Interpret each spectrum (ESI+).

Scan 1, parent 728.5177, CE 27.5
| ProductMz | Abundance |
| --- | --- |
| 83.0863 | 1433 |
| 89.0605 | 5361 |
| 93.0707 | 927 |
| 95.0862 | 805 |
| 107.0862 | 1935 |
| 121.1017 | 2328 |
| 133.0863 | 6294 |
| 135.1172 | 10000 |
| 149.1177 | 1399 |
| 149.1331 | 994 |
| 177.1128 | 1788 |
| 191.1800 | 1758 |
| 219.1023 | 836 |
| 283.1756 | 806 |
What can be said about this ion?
Ion formula probably C36H74NO13+. The call may need more than this one scan. Eluted at 2.6 min.
Chance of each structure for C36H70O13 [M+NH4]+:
  CCCCCCCCCC(=O)OCCOCCOCCOCCOCCOCCOCCOCCOCCOCCOC(=O)CCCCC (0.12)
  CCCCC(CC)C(=O)OCCOCCOCCOCCOCCOCCOCCOCCOCCOCCOC(=O)C(CC)CCCC (0.08)
  CCCCCCCC(=O)OCCOCCOCCOCCOCCOCCOCCOCCOCCOCCOC(=O)C(CC)CCCC (0.04)
  none of these (0.76)
Fragment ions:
  83.0863 C6H11+
  89.0605 C4H9O2+
  93.0707 C7H9+
  95.0862 C7H11+
  107.0862 C8H11+
  121.1017 C9H13+
  133.0863 C6H13O3+
  135.1172 C10H15+
  149.1177 C7H17O3+
  149.1331 C11H17+
  177.1128 C8H17O4+
  191.1800 C14H23+
  219.1023 C13H15O3+
  283.1756 C12H27O7+

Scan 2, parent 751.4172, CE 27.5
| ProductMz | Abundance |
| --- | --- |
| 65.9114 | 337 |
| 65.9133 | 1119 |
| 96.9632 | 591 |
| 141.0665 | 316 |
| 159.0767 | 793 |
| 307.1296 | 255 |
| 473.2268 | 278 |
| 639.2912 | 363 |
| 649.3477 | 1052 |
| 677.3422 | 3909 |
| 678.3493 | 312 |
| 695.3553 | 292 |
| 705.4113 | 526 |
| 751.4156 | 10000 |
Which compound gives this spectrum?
Precursor loses CH2O2 to 705.4113. By mass alone: 159.0767 C6H11N2O3+, 141.0665 C6H9N2O2+. Formula: undetermined. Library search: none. Eluted at 2.6 min.

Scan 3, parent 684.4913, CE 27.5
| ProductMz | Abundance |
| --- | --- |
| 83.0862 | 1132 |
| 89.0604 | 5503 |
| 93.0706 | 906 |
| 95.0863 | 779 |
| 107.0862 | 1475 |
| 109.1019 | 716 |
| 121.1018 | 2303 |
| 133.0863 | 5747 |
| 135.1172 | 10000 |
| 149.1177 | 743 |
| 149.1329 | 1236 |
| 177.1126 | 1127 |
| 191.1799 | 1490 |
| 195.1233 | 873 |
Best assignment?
Likely formula C34H66O12 ([M+NH4]+, ion C34H70NO12+). Eluted at 2.6 min.
Chance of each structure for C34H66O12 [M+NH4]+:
  CC(C)CC(C)(C#CC(C)(CC(C)C)OCCOCCOCCOCCOCCO)OCCOCCOCCOCCOCCO (0.35)
  none of these (0.65)
Fragment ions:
  83.0862 C6H11+
  89.0604 C4H9O2+
  93.0706 C7H9+
  95.0863 C7H11+
  107.0862 C8H11+
  109.1019 C8H13+
  121.1018 C9H13+
  133.0863 C6H13O3+
  135.1172 C10H15+
  149.1177 C7H17O3+
  149.1329 C11H17+
  177.1126 C8H17O4+
  191.1799 C14H23+
  195.1233 C8H19O5+

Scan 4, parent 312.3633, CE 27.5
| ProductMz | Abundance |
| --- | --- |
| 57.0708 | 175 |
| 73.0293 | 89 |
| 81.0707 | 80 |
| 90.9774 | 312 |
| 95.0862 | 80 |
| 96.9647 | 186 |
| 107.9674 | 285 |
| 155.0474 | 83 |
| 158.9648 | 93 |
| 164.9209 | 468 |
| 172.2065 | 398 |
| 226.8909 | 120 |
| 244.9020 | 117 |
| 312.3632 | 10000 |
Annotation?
By mass alone: 172.2065 C11H26N+, 95.0862 C7H11+. Formula: undetermined. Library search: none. Eluted at 2.6 min.

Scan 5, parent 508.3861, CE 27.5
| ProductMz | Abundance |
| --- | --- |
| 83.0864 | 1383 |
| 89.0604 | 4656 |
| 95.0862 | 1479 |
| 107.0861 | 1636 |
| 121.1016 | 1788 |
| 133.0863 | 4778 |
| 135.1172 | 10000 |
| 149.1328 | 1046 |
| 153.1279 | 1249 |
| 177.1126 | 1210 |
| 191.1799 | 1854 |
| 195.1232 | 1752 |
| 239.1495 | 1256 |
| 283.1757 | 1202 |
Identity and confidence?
Likely formula C26H50O8 ([M+NH4]+, ion C26H54NO8+). Eluted at 2.6 min.
Fragment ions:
  83.0864 C6H11+
  89.0604 C4H9O2+
  95.0862 C7H11+
  107.0861 C8H11+
  121.1016 C9H13+
  133.0863 C6H13O3+
  135.1172 C10H15+
  149.1328 C11H17+
  153.1279 C10H17O+
  177.1126 C8H17O4+
  191.1799 C14H23+
  195.1232 C8H19O5+
  239.1495 C10H23O6+
  283.1757 C12H27O7+

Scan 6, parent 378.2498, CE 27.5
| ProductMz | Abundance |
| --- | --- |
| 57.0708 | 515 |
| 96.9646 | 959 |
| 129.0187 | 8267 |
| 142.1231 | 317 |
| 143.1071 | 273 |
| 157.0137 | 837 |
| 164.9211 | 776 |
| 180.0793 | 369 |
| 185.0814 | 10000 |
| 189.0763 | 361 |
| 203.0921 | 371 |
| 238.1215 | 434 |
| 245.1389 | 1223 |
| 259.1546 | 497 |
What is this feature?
[M+NH4]+ of C18H32O7, probably Tributyl citrate, CCCCOC(=O)CC(O)(CC(=O)OCCCC)C(=O)OCCCC. Eluted at 2.5 min.
Chance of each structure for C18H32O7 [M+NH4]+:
  Tributyl citrate, CCCCOC(=O)CC(O)(CC(=O)OCCCC)C(=O)OCCCC (0.72)
  tris(2-methylpropyl) 2-hydroxypropane-1,2,3-tricarboxylate, CC(C)COC(=O)CC(O)(CC(=O)OCC(C)C)C(=O)OCC(C)C (0.05)
  dibutyl 2-(1-butylperoxyethenyl)-2-hydroxybutanedioate, C=C(OOCCCC)C(O)(CC(=O)OCCCC)C(=O)OCCCC (0.03)
  none of these (0.20)
Fragment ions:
  57.0708 C4H9+ (piece *CCCC)
  129.0187 C5H5O4+
  157.0137 C6H5O5+
  185.0814 C9H13O4+
  245.1389 C12H21O5+ (piece *C(O)(CC(=O)OCCCC)C(=O)OCCCC)
  259.1546 C13H23O5+

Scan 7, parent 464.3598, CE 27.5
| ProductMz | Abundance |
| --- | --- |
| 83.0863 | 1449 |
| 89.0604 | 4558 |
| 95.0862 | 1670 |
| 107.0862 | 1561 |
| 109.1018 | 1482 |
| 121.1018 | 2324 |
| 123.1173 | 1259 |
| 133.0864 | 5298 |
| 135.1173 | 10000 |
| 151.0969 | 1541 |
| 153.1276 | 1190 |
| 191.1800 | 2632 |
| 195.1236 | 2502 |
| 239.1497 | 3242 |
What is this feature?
Ion formula probably C24H50NO7+. The call may need more than this one scan. Eluted at 2.6 min.
Chance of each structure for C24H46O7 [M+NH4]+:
  Tetraethylene glycol di(2-ethylhexanoate), CCCCC(CC)C(=O)OCCOCCOCCOCCOC(=O)C(CC)CCCC (0.48)
  2-[2-[2-(2-octanoyloxyethoxy)ethoxy]ethoxy]ethyl octanoate, CCCCCCCC(=O)OCCOCCOCCOCCOC(=O)CCCCCCC (0.03)
  none of these (0.49)
Fragment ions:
  83.0863 C6H11+
  95.0862 C7H11+
  107.0862 C8H11+
  109.1018 C8H13+
  121.1018 C9H13+
  123.1173 C9H15+
  135.1173 C10H15+
  151.0969 C6H15O4+
  153.1276 C10H17O+
  191.1800 C14H23+
  195.1236 C8H19O5+
  239.1497 C10H23O6+

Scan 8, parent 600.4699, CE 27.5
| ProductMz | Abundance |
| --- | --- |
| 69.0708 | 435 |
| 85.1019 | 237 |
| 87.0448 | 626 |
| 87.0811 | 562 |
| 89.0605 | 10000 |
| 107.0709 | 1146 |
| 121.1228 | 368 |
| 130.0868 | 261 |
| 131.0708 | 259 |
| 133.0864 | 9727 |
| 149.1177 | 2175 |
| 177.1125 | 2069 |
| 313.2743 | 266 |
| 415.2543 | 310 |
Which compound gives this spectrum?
Likely Polidocanol, CCCCCCCCCCCCOCCOCCOCCOCCOCCOCCOCCOCCOCCO or a close isomer (C30H62O10, [M+NH4]+). Likely class: Organooxygen compounds. Eluted at 2.6 min.
Chance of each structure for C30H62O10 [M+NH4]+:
  Polidocanol, CCCCCCCCCCCCOCCOCCOCCOCCOCCOCCOCCOCCOCCO (0.84)
  none of these (0.16)
Fragment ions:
  69.0708 C5H9+
  87.0448 C4H7O2+
  87.0811 C5H11O+
  89.0605 C4H9O2+
  107.0709 C4H11O3+
  133.0864 C6H13O3+
  149.1177 C7H17O3+
  177.1125 C8H17O4+

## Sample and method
Source: Homo sapiens
MS platform: Thermo Q Exactive Orbitrap
Sample metadata: extract: acetonitrile phase (polar lipids); material: adipose tissue; clinical group: healthy; chromatography: Reversed phase; Thermo Accucore C18 (150 x 2.1mm,2.6um); sample source: Abdominal WAT; extraction phase: ACN
Study: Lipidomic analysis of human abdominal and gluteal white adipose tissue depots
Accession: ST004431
